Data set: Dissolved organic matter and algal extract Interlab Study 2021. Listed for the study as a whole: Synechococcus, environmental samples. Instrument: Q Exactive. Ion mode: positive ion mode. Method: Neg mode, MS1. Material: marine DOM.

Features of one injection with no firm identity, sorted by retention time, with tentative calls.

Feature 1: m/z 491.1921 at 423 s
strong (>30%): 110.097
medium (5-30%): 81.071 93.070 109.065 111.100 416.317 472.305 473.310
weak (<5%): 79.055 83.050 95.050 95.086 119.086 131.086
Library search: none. No confident formula. By mass alone: 110.097 C7H12N+, 109.065 C7H9O+, 93.070 C7H9+, 81.071 C6H9+.

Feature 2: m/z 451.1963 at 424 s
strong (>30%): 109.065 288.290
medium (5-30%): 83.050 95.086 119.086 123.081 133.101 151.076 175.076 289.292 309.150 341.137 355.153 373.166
Ion C23H31O9+, likely [M+H]+ of C23H30O9; structure open.
Peak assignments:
373.166 C21H25O6+
309.150 C20H21O3+
175.076 C11H11O2+
151.076 C9H11O2+
119.086 C9H11+
109.065 C7H9O+
95.086 C7H11+
83.050 C5H7O+

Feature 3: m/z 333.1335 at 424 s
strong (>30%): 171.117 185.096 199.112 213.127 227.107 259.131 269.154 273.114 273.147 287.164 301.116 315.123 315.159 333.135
Ion formula probably C18H21O6+.
Peak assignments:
333.135 precursor
315.123 C18H19O5+
273.114 C16H17O4+
227.107 C15H15O2+
213.127 C15H17O+
199.112 C14H15O+
185.096 C13H13O+
171.117 C13H15+

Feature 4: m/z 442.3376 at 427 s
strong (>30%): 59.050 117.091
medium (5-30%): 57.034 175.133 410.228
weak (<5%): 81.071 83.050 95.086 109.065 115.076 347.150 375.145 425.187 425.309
[M+NH4]+ of C21H44O8; best candidate, uncertain: PPG (7), CC(O)COC(C)COC(C)COC(C)COC(C)COC(C)COC(C)CO. Likely class: Organooxygen compounds.
Peak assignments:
175.133 C9H19O3+
117.091 C6H13O2+
109.065 C7H9O+
59.050 C3H7O+
57.034 C3H5O+
Possible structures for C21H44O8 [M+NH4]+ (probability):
PPG (7), CC(O)COC(C)COC(C)COC(C)COC(C)COC(C)COC(C)CO: 0.67
CC(O)COCC(C)OCC(C)OCC(C)OCC(C)OCC(C)OCC(C)O: 0.05
something else: 0.28

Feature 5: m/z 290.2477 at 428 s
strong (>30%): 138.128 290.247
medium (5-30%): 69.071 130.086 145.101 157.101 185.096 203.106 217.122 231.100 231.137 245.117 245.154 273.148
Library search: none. Tentative formulas, best first: C19H32NO+, score 0.30. By mass alone: 145.101 C11H13+, 138.128 C9H16N+, 69.071 C5H9+.

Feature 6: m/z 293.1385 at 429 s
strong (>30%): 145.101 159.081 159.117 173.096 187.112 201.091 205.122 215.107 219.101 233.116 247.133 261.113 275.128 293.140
The ion is C16H21O5+.
Peak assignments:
293.140 precursor
275.128 C16H19O4+
261.113 C15H17O4+
247.133 C15H19O3+
215.107 C14H15O2+
205.122 C13H17O2+
187.112 C13H15O+
173.096 C12H13O+
159.117 C12H15+
159.081 C11H11O+
145.101 C11H13+

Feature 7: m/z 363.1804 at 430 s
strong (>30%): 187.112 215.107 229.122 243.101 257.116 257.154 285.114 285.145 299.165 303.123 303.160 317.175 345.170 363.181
Ion C20H27O6+, likely [M+H]+ of C20H26O6; structure open.
Peak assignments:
363.181 precursor
345.170 C20H25O5+
317.175 C19H25O4+
303.160 C18H23O4+
303.123 C17H19O5+
299.165 C19H23O3+
285.114 C17H17O4+
257.154 C17H21O2+
229.122 C15H17O2+
215.107 C14H15O2+
187.112 C13H15O+

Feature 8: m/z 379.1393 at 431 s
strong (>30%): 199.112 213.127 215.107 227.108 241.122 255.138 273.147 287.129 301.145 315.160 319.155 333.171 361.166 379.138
Reads as calcium adduct ion (CaC14H26N3O5Na+).

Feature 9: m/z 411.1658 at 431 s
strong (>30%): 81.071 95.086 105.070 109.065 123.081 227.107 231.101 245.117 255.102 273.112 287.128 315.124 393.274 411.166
Ion formula probably C20H27O9+.
Peak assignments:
411.166 precursor
315.124 C18H19O5+
273.112 C16H17O4+
227.107 C15H15O2+
109.065 C7H9O+
105.070 C8H9+
95.086 C7H11+
81.071 C6H9+

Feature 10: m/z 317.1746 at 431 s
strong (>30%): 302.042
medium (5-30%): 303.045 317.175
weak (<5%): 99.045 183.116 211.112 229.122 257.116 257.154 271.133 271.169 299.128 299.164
The ion is C19H25O4+. Another ion of the same compound would help confirm this.

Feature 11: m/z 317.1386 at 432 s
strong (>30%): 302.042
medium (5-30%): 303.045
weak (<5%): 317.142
The ion is C18H21O5+. May be an in-source fragment.

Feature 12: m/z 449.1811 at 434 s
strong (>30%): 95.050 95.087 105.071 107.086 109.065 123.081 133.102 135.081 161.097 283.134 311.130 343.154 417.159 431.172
Ion C23H29O9+, likely [M+H]+ of C23H28O9; structure open.
Peak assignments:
431.172 C23H27O8+
343.154 C20H23O5+
283.134 C18H19O3+
161.097 C11H13O+
135.081 C9H11O+
109.065 C7H9O+
107.086 C8H11+
105.071 C8H9+
95.087 C7H11+
95.050 C6H7O+

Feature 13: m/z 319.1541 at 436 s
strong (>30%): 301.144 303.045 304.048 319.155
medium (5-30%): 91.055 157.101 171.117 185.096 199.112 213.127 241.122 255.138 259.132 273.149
Ion C18H23O5+, likely [M+H]+ of C18H22O5; structure open.
Peak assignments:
319.155 precursor
301.144 C18H21O4+
273.149 C17H21O3+
255.138 C17H19O2+
241.122 C16H17O2+
213.127 C15H17O+
199.112 C14H15O+
185.096 C13H13O+
171.117 C13H15+
157.101 C12H13+
91.055 C7H7+

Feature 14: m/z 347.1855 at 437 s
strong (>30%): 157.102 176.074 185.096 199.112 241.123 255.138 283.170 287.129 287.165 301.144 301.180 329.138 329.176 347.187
The ion is C20H27O5+.
Peak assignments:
347.187 precursor
329.176 C20H25O4+
301.180 C19H25O3+
301.144 C18H21O4+
287.165 C18H23O3+
287.129 C17H19O4+
283.170 C19H23O2+
255.138 C17H19O2+
241.123 C16H17O2+
199.112 C14H15O+
185.096 C13H13O+
157.102 C12H13+

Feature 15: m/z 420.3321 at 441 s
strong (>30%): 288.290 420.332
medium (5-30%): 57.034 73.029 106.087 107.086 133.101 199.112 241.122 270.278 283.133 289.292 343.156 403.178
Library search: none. Tentative formulas, best first: C22H46NO6+, score 0.56. If C22H46NO6+: fragment formulas: 288.290 C17H38NO2+, 199.112 C14H15O+, 107.086 C8H11+, 73.029 C3H5O2+, 57.034 C3H5O+. Mass differences fit C5H8O4 to 288.290.
